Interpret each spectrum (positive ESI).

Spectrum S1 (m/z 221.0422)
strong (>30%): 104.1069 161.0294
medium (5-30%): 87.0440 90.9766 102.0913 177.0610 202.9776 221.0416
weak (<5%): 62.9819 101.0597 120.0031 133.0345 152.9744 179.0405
By mass alone: 87.0440 C4H7O2+. Formula: undetermined. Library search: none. It comes off at 16 s.

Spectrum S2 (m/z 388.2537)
strong (>30%): 89.0596 [C4H9O2+] 133.0858 [C6H13O3+]
medium (5-30%): 70.0652 177.1119 [C8H17O4+] 371.2271 [C16H35O9+ (NH3 lost)]
weak (<5%): 86.0963 87.0441 [C4H7O2+] 90.0631 118.0862 203.0222 260.0438 261.0832 327.2006 [C14H31O8+ (C2H7NO lost)] 372.2301
Likely Octaethylene glycol, OCCOCCOCCOCCOCCOCCOCCOCCO (C16H34O9, [M+NH4]+). Class: Organooxygen compounds. Estimated probability 0.87. It comes off at 32 s.
Ranked candidates for C16H34O9 [M+NH4]+: Octaethylene glycol, OCCOCCOCCOCCOCCOCCOCCOCCO (0.87); something else (0.13)

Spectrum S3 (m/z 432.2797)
strong (>30%): 89.0596 [C4H9O2+] 133.0858 [C6H13O3+]
medium (5-30%): 86.0964 87.0441 [C4H7O2+] 118.0861 177.1121 [C8H17O4+] 415.2543 [C18H39O10+ (NH3 lost)]
weak (<5%): 70.0651 107.0701 134.0891 188.0703 228.1202 283.1734 416.2571
Likely Nonaethylene glycol, OCCOCCOCCOCCOCCOCCOCCOCCOCCO (C18H38O10, [M+NH4]+). Estimated probability 0.87. It comes off at 38 s.
Ranked candidates for C18H38O10 [M+NH4]+: Nonaethylene glycol, OCCOCCOCCOCCOCCOCCOCCOCCOCCO (0.87); something else (0.13)

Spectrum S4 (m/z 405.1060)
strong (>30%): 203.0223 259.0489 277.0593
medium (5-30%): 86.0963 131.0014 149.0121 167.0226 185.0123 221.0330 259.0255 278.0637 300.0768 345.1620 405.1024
Losses from the precursor: C6H10O4 to 259.0489. By mass alone: 86.0963 C5H12N+. Formula: undetermined. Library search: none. It comes off at 43 s.

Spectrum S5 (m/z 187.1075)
strong (>30%): 67.0543 [C5H7+] 126.0912 [C7H12NO+ (CH3NO2 lost)] 146.0598
medium (5-30%): 81.0698 [C6H9+] 83.0854 [C6H11+] 85.0647 [C5H9O+] 98.0963 [C6H12N+ (C2H3NO3 lost)] 109.0647 [C7H9O+ (CH6N2O2 lost)] 113.0596 [C6H9O2+ (C2H6N2O lost)] 123.0803 141.0908 144.1017 [C7H14NO2+ (HNCO lost)] 151.0752 169.0856
Ion C8H15N2O3+, likely [M+H]+ of C8H14N2O3; structure open. Estimated probability 0.79. It comes off at 47 s.

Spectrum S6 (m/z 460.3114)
strong (>30%): 89.0596 [C4H9O2+] 133.0858 [C6H13O3+] 415.2531 [C18H39O10+ (C2H7N lost)]
medium (5-30%): 70.0652 86.0963 118.0861 177.1121 [C8H17O4+] 259.0484 275.0213 277.0591 460.3117 [C20H46NO10+ (precursor)]
weak (<5%): 218.9940 221.1382 293.0328
[M+NH4]+ of C20H42O10; best candidate, uncertain: PEG-10EO, CCOCCOCCOCCOCCOCCOCCOCCOCCOCCO. Estimated probability 0.51. It comes off at 58 s.
Ranked candidates for C20H42O10 [M+NH4]+: PEG-10EO, CCOCCOCCOCCOCCOCCOCCOCCOCCOCCO (0.51); something else (0.49)

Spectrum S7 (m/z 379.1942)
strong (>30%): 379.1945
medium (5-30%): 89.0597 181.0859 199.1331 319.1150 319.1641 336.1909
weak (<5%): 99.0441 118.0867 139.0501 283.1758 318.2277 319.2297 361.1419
By mass alone: 139.0501 C6H7N2O2+, 118.0867 C5H12NO2+, 99.0441 C5H7O2+, 89.0597 C4H9O2+. Commonly read as 89.0597 (polyethylene glycol unit), though other structures fit. Formula: undetermined. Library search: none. It comes off at 60 s.

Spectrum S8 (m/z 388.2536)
strong (>30%): 89.0596 [C4H9O2+] 133.0858 [C6H13O3+]
medium (5-30%): 87.0441 [C4H7O2+] 177.1121 [C8H17O4+] 301.1364 371.2267 [C16H35O9+ (NH3 lost)]
weak (<5%): 70.0652 90.0630 107.0701 118.0860 134.0893 247.0482 372.2295
Likely Octaethylene glycol, OCCOCCOCCOCCOCCOCCOCCOCCO (C16H34O9, [M+NH4]+). Estimated probability 0.89. It comes off at 68 s.
Ranked candidates for C16H34O9 [M+NH4]+: Octaethylene glycol, OCCOCCOCCOCCOCCOCCOCCOCCO (0.89); something else (0.11)

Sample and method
Source given for the study: built environment
Mass spectrometer: Q Exactive
This injection: method: C18 positive ESI Q Exactive Plus; setting: office building; extract: 50% ethanol; surface location: stair_handrail; material: metal surface swab
Dataset: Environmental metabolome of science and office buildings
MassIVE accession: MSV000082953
